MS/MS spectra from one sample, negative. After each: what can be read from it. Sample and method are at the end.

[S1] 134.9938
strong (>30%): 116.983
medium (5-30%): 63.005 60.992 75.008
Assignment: Losses from the precursor: H2O to 116.983, C2H2O3 to 60.992. Tentative composition C3H3O6-. Estimated probability 0.51. Observed at 292 s. Energy setting: 40.

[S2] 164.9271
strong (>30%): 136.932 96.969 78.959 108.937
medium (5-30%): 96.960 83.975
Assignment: Likely inorganic or metal-containing ion. Estimated probability 0.80. Observed at 292 s. Energy setting: 40.

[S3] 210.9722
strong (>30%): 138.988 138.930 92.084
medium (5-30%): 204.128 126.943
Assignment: Likely inorganic or metal-containing ion. Estimated probability 0.65. Observed at 294 s. Energy setting: 40.

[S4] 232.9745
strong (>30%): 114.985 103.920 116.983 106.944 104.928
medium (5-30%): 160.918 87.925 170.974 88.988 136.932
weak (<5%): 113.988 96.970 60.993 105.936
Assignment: Likely inorganic or metal-containing ion. Estimated probability 0.80. Observed at 294 s. Energy setting: 40.

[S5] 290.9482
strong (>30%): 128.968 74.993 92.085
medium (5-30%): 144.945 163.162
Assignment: Likely inorganic or metal-containing ion. This scan alone may not settle the call. Estimated probability 0.78. Observed at 296 s. Energy setting: 40.

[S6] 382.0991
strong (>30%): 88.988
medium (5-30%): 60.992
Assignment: Candidate ion formulas, none certain: C13H20NO12- 0.74. Top candidate: [M-H]- of C13H21NO12. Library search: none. Observed at 297 s. Energy setting: 40.

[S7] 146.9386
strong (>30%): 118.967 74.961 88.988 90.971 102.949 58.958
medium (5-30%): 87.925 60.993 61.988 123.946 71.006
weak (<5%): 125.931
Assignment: Likely inorganic or metal-containing ion. Estimated probability 0.80. The spectrum may be mixed. Observed at 297 s. Energy setting: 40.

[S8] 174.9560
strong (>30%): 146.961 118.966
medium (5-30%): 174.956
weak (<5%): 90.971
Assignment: Reads as calcium adduct ion (CaC3H3O6-). Estimated probability 0.89. Observed at 298 s. Energy setting: 40.

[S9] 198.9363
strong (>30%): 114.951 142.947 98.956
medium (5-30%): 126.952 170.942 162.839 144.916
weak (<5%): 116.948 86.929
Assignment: Likely inorganic or metal-containing ion. Estimated probability 0.80. Observed at 298 s. Energy setting: 40.

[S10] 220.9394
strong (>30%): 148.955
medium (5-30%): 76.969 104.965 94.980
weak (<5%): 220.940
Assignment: Likely inorganic or metal-containing ion. Estimated probability 0.80. Observed at 298 s. Energy setting: 40.

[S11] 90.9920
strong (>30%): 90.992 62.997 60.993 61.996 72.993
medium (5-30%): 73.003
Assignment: Losses from the precursor: CO to 62.997. No confident formula. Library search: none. The spectrum may be mixed. Observed at 298 s. Energy setting: 40.

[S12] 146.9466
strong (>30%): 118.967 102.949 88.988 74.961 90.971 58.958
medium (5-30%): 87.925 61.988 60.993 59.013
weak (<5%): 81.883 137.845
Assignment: Likely inorganic or metal-containing ion. Estimated probability 0.80. The spectrum may be mixed. Observed at 300 s. Energy setting: 40.

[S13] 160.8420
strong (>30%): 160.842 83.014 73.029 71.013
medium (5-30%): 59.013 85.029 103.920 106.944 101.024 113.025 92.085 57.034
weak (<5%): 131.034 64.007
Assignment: No confident formula. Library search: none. The spectrum may be mixed. Observed at 301 s. Energy setting: 40.

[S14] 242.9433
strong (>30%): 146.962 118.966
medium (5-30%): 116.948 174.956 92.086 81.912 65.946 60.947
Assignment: Likely inorganic or metal-containing ion. Estimated probability 0.80. Observed at 302 s. Energy setting: 40.

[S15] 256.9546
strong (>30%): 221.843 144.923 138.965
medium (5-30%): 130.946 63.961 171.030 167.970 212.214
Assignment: Likely inorganic or metal-containing ion. Estimated probability 0.80. Observed at 303 s. Energy setting: 40.

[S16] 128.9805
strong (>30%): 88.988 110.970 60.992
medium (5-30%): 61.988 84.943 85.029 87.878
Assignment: Losses from the precursor: H2O to 110.970. No confident formula. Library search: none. Observed at 310 s. Energy setting: 40.

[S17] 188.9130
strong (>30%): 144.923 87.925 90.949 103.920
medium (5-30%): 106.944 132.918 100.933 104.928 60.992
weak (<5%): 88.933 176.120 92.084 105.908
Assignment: Likely inorganic or metal-containing ion. Estimated probability 0.80. Observed at 310 s. Energy setting: 40.

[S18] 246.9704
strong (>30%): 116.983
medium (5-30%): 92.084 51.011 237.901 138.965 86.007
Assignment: Likely inorganic or metal-containing ion. This scan alone may not settle the call. Estimated probability 0.78. The spectrum may be mixed. Observed at 312 s. Energy setting: 40.

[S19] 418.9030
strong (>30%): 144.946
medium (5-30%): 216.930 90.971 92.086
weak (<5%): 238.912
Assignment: Likely inorganic or metal-containing ion. Estimated probability 0.80. Observed at 318 s. Energy setting: 40.

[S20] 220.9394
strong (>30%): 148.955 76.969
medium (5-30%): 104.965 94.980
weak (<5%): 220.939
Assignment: Likely inorganic or metal-containing ion. Estimated probability 0.80. Observed at 320 s. Energy setting: 40.

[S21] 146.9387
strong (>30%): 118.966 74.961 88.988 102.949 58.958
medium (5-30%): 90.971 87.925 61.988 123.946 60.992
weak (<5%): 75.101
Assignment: Likely inorganic or metal-containing ion. Estimated probability 0.80. The spectrum may be mixed. Observed at 320 s. Energy setting: 40.

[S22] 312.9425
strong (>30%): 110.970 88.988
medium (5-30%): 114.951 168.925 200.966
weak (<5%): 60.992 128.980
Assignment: Likely inorganic or metal-containing ion. Estimated probability 0.80. Observed at 322 s. Energy setting: 40.

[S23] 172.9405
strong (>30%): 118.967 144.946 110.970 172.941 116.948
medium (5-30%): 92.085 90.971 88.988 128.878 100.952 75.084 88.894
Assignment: Likely inorganic or metal-containing ion. Estimated probability 0.80. Observed at 322 s. Energy setting: 40.

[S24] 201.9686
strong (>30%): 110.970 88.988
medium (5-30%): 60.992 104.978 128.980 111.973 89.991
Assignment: Likely inorganic or metal-containing ion. Estimated probability 0.80. Observed at 323 s. Energy setting: 40.

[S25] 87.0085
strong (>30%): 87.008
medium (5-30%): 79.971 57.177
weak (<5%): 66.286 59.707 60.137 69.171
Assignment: Tentative composition C3H3O3-. Another ion of the same compound would help confirm this. Observed at 323 s. Energy setting: 40.

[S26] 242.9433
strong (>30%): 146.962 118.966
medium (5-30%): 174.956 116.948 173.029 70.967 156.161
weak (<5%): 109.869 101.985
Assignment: Likely inorganic or metal-containing ion. Estimated probability 0.80. Observed at 324 s. Energy setting: 40.

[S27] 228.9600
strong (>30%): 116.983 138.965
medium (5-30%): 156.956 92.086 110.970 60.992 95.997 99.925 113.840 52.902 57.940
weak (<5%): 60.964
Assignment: Likely inorganic or metal-containing ion. Estimated probability 0.80. Observed at 325 s. Energy setting: 40.

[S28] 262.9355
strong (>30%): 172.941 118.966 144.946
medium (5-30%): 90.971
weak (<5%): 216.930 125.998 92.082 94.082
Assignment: Likely inorganic or metal-containing ion. Estimated probability 0.80. Observed at 326 s. Energy setting: 40.

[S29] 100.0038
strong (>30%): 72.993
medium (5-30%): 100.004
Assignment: Losses from the precursor: HCN to 72.993. C3H2NO3-; most likely C3H3NO3 as [M-H]-. No structure assigned. This scan alone may not settle the call. Estimated probability 0.72. Observed at 328 s. Energy setting: 40.
Candidates for C3H3NO3 [M-H]-, with the chance of each: 4-hydroxy-2H-1,2-oxazol-5-one, O=c1o[nH]cc1O, p=0.08 | 2-cyano-2-hydroxyacetic acid, N#CC(O)C(=O)O (in silico), p=0.05 | 1,3-oxazole-4,5-diol, Oc1ncoc1O, p=0.03 | not listed, p=0.84

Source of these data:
Organism or sample type: Canis lupus familiaris
Acquired on: Thermo Q Exactive Orbitrap
This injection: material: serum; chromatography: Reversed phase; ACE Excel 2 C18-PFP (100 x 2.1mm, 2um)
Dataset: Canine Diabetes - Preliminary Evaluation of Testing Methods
